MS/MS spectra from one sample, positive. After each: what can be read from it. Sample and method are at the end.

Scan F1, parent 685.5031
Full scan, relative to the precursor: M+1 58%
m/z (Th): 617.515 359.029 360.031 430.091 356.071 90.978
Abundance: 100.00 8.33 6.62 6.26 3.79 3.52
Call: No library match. Candidate ion formulas, none certain: C37H69N2O9+ 0.36. Elutes at 12.5 min. Energy setting: 25.

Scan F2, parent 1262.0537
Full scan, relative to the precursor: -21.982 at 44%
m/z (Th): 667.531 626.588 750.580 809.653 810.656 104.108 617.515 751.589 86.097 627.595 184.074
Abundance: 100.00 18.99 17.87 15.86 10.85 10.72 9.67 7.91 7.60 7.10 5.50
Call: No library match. No formula scored well. Fragments with one fitting formula: 104.108 C5H14NO+, 86.097 C5H12N+. Elutes at 12.5 min. Energy setting: 25.

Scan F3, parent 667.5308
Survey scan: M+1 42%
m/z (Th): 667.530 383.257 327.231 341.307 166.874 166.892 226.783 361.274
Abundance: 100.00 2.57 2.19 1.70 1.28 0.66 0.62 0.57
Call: Tentative composition C41H72NaO5+. Elutes at 12.5 min. Energy setting: 25.

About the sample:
Organism: Mus musculus
MS platform: Thermo Q Exactive Plus Orbitrap
Study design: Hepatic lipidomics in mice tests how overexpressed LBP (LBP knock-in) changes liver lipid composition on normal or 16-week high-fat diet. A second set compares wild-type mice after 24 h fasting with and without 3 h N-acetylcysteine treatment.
Genotype: wild type
Treatment: high-fat diet
Material: liver
Method: positive mode, reversed phase C18
Time: 16 weeks
Dataset: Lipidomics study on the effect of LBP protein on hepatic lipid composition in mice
